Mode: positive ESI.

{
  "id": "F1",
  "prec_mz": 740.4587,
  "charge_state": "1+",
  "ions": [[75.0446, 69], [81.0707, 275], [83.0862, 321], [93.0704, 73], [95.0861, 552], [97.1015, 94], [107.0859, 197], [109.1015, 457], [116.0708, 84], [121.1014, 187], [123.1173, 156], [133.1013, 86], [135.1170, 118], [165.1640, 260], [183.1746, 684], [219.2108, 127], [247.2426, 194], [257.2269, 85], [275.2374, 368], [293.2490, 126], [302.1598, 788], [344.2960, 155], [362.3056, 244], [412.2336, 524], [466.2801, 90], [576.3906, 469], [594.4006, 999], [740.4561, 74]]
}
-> Tentative composition C39H66NO12+. Another ion of the same compound would help confirm this. Confidence 0.78. Eluted at 6.8 min.
Peak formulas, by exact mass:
  740.4561: C39H66NO12+ precursor
  594.4006: C33H56NO8+
  576.3906: C33H54NO7+
  466.2801: C25H40NO7+
  412.2336: C21H34NO7+
  362.3056: C23H40NO2+
  344.2960: C23H38NO+
  302.1598: C14H24NO6+
  293.2490: C19H33O2+
  275.2374: C19H31O+
  257.2269: C19H29+
  247.2426: C18H31+
  219.2108: C16H27+
  183.1746: C12H23O+
  165.1640: C12H21+
  135.1170: C10H15+
  133.1013: C10H13+
  123.1173: C9H15+
  121.1014: C9H13+
  116.0708: C5H10NO2+
  109.1015: C8H13+
  107.0859: C8H11+
  97.1015: C7H13+
  95.0861: C7H11+
  93.0704: C7H9+
  83.0862: C6H11+
  81.0707: C6H9+
  75.0446: C3H7O2+

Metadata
Sample origin: Stachytarpheta cayennensis
Instrument: Q Exactive
Preparation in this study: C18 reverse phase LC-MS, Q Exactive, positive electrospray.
Material: plant
Latitude and longitude as deposited: 21.64 N, 158.07 W
Extract: methanol-water (4:1)
Method: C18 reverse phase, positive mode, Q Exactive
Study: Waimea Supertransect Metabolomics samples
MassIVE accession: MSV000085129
